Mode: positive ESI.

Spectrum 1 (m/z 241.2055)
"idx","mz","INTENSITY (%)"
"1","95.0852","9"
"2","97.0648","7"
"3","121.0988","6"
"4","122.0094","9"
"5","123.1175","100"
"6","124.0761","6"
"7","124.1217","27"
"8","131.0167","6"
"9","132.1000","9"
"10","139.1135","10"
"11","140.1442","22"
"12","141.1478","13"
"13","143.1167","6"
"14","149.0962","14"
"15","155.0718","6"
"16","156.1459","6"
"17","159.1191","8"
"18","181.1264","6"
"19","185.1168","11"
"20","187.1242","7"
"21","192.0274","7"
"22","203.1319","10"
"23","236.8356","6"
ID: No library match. No formula scored well. Observed at 18.3 min.

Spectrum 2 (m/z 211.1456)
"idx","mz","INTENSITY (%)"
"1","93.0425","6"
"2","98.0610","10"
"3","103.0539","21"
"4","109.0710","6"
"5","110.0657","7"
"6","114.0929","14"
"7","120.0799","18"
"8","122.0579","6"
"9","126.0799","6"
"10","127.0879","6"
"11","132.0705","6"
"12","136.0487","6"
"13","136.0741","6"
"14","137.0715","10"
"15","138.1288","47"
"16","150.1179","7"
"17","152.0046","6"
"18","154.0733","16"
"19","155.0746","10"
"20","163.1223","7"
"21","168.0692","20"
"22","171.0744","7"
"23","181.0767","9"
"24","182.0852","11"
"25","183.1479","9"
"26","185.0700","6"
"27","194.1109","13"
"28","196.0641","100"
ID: Best ion formula, uncertain: C11H19N2O2+. Observed at 19.0 min.

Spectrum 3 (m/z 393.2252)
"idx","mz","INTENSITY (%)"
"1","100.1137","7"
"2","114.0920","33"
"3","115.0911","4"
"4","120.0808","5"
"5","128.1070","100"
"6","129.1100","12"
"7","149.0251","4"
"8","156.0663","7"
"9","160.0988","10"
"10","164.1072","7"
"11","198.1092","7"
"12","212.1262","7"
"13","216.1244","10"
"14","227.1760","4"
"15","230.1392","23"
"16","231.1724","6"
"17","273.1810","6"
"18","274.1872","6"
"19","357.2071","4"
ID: Best ion formula, uncertain: C17H33N2O8+. Likely class: Carboxylic acids and derivatives. Estimated probability 0.69. Observed at 18.0 min.
Peak formulas, by exact mass: 114.0920 C6H12NO+; 120.0808 C8H10N+; 128.1070 C7H14NO+; 156.0663 C7H10NO3+; 164.1072 C10H14NO+; 227.1760 C12H23N2O2+ loss of C5H10O6; 230.1392 C11H20NO4+ loss of C6H13NO4; 273.1810 C13H25N2O4+ loss of C4H8O4

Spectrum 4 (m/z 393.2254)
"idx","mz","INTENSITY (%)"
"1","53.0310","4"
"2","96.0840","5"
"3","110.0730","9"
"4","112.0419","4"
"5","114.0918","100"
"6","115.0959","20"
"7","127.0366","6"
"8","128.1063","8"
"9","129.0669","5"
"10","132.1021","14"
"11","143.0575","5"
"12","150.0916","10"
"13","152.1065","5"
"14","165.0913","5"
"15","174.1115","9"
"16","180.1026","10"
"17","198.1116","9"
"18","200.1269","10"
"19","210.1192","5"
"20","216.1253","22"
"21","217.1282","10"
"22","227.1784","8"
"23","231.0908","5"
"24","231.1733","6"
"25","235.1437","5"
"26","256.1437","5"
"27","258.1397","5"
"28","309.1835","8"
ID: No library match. No formula scored well. Observed at 18.1 min.

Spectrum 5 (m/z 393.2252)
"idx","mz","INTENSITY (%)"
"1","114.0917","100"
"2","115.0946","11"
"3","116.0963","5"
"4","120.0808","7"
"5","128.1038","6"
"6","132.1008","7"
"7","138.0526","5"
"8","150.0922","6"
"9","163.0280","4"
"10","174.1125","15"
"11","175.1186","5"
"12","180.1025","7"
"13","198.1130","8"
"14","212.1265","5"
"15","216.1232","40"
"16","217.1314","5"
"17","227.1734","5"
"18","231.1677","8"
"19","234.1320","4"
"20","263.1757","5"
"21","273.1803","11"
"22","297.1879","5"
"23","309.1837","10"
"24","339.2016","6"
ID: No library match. Candidate ion formulas, none certain: C17H33N2O8+ (score 0.23, explains 60%). Observed at 18.1 min.

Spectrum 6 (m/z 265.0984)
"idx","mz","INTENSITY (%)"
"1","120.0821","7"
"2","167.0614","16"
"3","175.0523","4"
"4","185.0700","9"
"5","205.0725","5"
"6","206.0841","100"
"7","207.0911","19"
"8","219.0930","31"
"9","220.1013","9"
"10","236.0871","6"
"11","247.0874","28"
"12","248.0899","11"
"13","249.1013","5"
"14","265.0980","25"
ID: Best ion formula, uncertain: C16H13N2O2+. This spectrum alone may not be enough to confirm it. Estimated probability 0.74. Observed at 18.3 min.
Chance of each structure for C16H12N2O2 [M+H]+: Perlolyrine, OCc1ccc(-c2nccc3c2[nH]c2ccccc23)o1: 25%; [2-(9H-pyrido[3,4-b]indol-1-yl)furan-3-yl]methanol, OCc1ccoc1-c1nccc2c1[nH]c1ccccc12: 17%; OCc1ccc(-c2nccc3[nH]c4ccccc4c23)o1: 5%; none of these: 53%
Peak formulas, by exact mass: 185.0700 C11H9N2O+ loss of C5H4O; 206.0841 C14H10N2+•; 207.0911 C14H11N2+ loss of C2H2O2; 247.0874 C16H11N2O+ loss of H2O; 265.0980 precursor

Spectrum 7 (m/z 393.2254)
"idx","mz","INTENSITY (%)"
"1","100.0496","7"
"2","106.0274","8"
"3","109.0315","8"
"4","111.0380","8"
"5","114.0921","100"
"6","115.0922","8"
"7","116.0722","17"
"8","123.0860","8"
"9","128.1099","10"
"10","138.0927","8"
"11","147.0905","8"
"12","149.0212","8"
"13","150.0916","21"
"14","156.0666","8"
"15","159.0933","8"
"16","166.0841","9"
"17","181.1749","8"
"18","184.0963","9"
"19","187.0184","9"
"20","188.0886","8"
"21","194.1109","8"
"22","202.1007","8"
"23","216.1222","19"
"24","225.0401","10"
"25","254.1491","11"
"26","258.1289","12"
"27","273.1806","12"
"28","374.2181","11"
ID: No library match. No formula scored well. Observed at 18.1 min.

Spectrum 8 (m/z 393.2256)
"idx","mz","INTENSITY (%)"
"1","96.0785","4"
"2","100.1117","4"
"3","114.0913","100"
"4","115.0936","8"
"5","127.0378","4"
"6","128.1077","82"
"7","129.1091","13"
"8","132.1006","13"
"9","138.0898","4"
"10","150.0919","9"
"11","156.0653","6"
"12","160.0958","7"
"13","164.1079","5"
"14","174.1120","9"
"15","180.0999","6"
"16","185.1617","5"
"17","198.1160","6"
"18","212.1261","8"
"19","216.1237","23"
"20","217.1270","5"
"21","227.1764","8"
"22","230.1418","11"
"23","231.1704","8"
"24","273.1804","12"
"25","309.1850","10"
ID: Best ion formula, uncertain: C17H33N2O8+. Likely class: Carboxylic acids and derivatives. Estimated probability 0.69. Observed at 17.9 min.
Peak formulas, by exact mass: 100.1117 C6H14N+; 114.0913 C6H12NO+; 128.1077 C7H14NO+; 150.0919 C9H12NO+; 156.0653 C7H10NO3+; 160.0958 C7H14NO3+; 164.1079 C10H14NO+; 174.1120 C8H16NO3+; 216.1237 C10H18NO4+ loss of C7H15NO4; 230.1418 C14H18N2O+•; 231.1704 C11H23N2O3+ loss of C6H10O5; 273.1804 C13H25N2O4+ loss of C4H8O4

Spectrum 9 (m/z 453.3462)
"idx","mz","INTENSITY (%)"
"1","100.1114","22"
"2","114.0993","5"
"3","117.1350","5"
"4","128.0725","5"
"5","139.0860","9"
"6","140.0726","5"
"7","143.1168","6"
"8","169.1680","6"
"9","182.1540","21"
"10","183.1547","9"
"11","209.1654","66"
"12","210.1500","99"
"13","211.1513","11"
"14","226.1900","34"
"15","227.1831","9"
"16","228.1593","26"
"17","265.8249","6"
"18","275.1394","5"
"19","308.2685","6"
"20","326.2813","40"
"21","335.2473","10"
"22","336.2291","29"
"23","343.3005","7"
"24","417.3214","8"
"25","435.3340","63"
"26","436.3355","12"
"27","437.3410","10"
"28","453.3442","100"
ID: The ion is C24H45N4O4+. Likely class: Lactams. Estimated probability 1.00. Observed at 18.3 min.
Peak formulas, by exact mass: 100.1114 C6H14N+; 139.0860 C7H11N2O+; 182.1540 C11H20NO+; 209.1654 C12H21N2O+; 228.1593 C12H22NO3+; 308.2685 C18H34N3O+ loss of C6H11NO3; 335.2473 C23H31N2+ loss of CH14N2O4; 336.2291 C18H30N3O3+ loss of C6H15NO; 417.3214 C24H41N4O2+ loss of 2 H2O; 435.3340 C24H43N4O3+ loss of H2O; 453.3442 precursor

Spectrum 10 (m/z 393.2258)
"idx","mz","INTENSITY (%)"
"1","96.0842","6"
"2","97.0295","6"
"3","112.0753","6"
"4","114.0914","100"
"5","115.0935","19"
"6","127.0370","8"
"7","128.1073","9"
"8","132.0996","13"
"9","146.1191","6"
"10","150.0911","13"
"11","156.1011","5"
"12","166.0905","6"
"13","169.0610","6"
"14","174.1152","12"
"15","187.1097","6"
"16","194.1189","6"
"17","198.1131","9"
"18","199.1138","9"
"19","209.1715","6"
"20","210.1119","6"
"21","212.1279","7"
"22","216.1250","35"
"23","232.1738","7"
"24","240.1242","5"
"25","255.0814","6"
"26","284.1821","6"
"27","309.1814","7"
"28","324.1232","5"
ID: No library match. Candidate ion formulas, none certain: C17H33N2O8+ (score 0.16, explains 61%). Observed at 18.1 min.

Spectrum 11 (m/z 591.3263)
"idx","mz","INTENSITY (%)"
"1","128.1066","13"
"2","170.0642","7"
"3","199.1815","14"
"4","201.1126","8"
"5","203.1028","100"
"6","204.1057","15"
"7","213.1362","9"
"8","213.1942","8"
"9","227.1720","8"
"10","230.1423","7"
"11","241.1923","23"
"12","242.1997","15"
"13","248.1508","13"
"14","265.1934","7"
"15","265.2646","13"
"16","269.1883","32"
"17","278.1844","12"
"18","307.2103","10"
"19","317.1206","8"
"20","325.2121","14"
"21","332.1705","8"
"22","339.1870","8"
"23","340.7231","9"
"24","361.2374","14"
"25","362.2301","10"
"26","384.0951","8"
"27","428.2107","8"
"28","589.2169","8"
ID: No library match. Candidate ion formulas, none certain: C28H52N2O7PS+ (score 0.09, explains 81%). Observed at 18.7 min.

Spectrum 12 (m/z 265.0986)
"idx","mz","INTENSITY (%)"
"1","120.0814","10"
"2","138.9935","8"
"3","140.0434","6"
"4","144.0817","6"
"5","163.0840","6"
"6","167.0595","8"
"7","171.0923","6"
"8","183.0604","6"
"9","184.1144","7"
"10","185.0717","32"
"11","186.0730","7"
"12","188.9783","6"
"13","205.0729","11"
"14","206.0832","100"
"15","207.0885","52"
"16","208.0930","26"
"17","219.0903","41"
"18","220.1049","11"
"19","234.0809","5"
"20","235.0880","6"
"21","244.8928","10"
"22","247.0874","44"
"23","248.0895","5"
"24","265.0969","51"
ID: Best ion formula, uncertain: C16H13N2O2+. This spectrum alone may not be enough to confirm it. Estimated probability 0.80. Observed at 18.3 min.
Chance of each structure for C16H12N2O2 [M+H]+: Perlolyrine, OCc1ccc(-c2nccc3c2[nH]c2ccccc23)o1: 29%; [2-(9H-pyrido[3,4-b]indol-1-yl)furan-3-yl]methanol, OCc1ccoc1-c1nccc2c1[nH]c1ccccc12: 19%; OCc1ccc(-c2nccc3[nH]c4ccccc4c23)o1: 5%; none of these: 47%
Peak formulas, by exact mass: 144.0817 C10H10N+ loss of C6H3NO2; 167.0595 C11H7N2+ loss of C5H6O2; 185.0717 C11H9N2O+ loss of C5H4O; 206.0832 C14H10N2+•; 247.0874 C16H11N2O+ loss of H2O; 265.0969 precursor

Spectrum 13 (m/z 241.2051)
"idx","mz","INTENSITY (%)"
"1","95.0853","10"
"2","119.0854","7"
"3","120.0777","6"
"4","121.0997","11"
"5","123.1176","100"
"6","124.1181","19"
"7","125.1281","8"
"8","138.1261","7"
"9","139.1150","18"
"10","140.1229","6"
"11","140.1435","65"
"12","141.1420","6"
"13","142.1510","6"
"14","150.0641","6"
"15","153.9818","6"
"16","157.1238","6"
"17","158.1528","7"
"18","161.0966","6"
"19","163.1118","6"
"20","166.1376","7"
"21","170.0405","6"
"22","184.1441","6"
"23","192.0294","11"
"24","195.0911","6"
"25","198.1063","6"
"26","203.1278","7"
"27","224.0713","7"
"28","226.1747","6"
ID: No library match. No formula scored well. Observed at 18.4 min.

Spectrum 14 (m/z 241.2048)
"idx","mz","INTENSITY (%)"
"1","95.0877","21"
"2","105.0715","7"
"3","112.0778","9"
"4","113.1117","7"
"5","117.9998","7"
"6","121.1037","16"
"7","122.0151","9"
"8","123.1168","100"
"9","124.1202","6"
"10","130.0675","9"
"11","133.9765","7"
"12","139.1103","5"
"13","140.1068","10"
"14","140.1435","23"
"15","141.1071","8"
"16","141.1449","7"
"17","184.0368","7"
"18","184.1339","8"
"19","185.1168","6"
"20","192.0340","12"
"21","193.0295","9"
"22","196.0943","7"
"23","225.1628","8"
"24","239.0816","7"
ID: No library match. No formula scored well. Observed at 18.4 min.

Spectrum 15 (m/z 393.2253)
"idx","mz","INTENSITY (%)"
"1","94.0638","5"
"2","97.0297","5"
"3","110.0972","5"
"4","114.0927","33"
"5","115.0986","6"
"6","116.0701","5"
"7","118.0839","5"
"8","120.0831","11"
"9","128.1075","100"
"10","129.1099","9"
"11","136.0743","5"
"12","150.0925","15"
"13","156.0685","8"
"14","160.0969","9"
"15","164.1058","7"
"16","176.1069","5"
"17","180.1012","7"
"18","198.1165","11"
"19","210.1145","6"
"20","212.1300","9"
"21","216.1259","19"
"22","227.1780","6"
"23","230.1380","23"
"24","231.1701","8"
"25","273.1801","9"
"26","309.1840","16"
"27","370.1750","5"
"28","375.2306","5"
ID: Best ion formula, uncertain: C17H33N2O8+. Estimated probability 0.69. Observed at 18.0 min.
Peak formulas, by exact mass: 110.0972 C7H12N+; 116.0701 C5H10NO2+; 128.1075 C7H14NO+; 160.0969 C7H14NO3+; 176.1069 C11H14NO+; 180.1012 C10H14NO2+; 216.1259 C13H16N2O+•; 230.1380 C11H20NO4+ loss of C6H13NO4; 231.1701 C11H23N2O3+ loss of C6H10O5; 273.1801 C13H25N2O4+ loss of C4H8O4

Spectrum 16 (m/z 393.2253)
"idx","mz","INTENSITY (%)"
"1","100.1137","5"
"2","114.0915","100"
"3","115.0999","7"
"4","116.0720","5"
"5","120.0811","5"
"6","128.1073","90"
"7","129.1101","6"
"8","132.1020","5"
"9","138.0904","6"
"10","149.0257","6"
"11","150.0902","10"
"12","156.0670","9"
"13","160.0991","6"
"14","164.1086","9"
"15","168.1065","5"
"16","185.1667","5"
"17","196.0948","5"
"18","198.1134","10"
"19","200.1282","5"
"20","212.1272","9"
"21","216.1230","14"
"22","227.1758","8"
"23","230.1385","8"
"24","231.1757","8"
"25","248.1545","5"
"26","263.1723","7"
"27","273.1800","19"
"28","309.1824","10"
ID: Best ion formula, uncertain: C17H33N2O8+. Likely class: Carboxylic acids and derivatives. Estimated probability 0.69. Observed at 17.8 min.
Peak formulas, by exact mass: 114.0915 C6H12NO+; 120.0811 C8H10N+; 128.1073 C7H14NO+; 132.1020 C6H14NO2+; 138.0904 C8H12NO+; 200.1282 C10H18NO3+ loss of C7H15NO5; 212.1272 C11H18NO3+ loss of C6H15NO5; 216.1230 C10H18NO4+ loss of C7H15NO4; 227.1758 C12H23N2O2+ loss of C5H10O6; 230.1385 C11H20NO4+ loss of C6H13NO4; 273.1800 C13H25N2O4+ loss of C4H8O4

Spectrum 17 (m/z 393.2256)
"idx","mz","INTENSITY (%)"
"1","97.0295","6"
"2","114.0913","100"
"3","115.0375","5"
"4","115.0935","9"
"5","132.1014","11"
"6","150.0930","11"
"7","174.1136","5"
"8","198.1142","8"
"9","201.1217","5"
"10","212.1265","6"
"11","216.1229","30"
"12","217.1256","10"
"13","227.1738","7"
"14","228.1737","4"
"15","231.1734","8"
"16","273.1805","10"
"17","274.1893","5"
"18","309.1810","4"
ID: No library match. Candidate ion formulas, none certain: C17H33N2O8+ (score 0.15, explains 54%). Observed at 18.1 min.

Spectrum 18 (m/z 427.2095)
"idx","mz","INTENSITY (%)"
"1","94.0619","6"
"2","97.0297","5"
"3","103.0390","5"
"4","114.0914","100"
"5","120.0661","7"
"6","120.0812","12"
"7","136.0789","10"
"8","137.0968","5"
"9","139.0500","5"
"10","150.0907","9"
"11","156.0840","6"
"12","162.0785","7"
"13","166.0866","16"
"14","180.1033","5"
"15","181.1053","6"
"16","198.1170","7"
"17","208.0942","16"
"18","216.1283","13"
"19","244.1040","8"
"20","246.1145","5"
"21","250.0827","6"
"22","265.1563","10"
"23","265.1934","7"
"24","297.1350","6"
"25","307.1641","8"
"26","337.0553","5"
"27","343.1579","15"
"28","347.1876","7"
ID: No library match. No formula scored well. Observed at 18.7 min.

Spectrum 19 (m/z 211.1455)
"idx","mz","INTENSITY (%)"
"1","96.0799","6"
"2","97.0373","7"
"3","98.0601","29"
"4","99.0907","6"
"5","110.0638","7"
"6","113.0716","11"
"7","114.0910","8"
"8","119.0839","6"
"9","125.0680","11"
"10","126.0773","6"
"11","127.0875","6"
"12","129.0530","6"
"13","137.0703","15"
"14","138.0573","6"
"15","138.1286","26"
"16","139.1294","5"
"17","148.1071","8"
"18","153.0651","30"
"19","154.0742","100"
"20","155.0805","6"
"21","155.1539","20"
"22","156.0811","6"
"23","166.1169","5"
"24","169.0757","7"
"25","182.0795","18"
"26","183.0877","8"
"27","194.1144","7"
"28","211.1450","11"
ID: [M+H]+ of C11H18N2O2; a weak lead is Cyclo(proline-leucine), CC(C)CC1NC(=O)C2CCCN2C1=O or something close to it. Estimated probability 0.58. Observed at 18.5 min.
Chance of each structure for C11H18N2O2 [M+H]+: Cyclo(proline-leucine), CC(C)CC1NC(=O)C2CCCN2C1=O: 37%; CCCCC1NC(=O)C2CCCN2C1=O: 4%; none of these: 59%
Peak formulas, by exact mass: 96.0799 C6H10N+ loss of C5H9NO2; 98.0601 C5H8NO+ loss of C6H11NO; 99.0907 C5H11N2+ loss of C6H8O2; 113.0716 C5H9N2O+ loss of C6H10O; 114.0910 C6H12NO+ loss of C5H7NO; 127.0875 C6H11N2O+ loss of C5H8O; 137.0703 C7H9N2O+ loss of C4H10O; 138.1286 C9H16N+ loss of C2H3NO2; 153.0651 C7H9N2O2+ loss of C4H10; 154.0742 C7H10N2O2+•; 155.1539 C9H19N2+ loss of C2O2; 211.1450 precursor

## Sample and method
Organism: Pseudomonas aeruginosa
Acquired on: maXis
Preparation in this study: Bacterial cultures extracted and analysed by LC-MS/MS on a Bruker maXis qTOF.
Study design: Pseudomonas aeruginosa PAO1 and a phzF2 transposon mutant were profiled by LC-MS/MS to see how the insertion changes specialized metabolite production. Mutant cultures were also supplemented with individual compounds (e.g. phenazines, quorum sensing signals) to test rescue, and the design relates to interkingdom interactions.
Genotype: phzF2 transposon insertion mutant
Strain: PAO1 phzF2 transposon mutant
Title: Paeruginosa PAO1 - PhzF2 metabolomics
Repository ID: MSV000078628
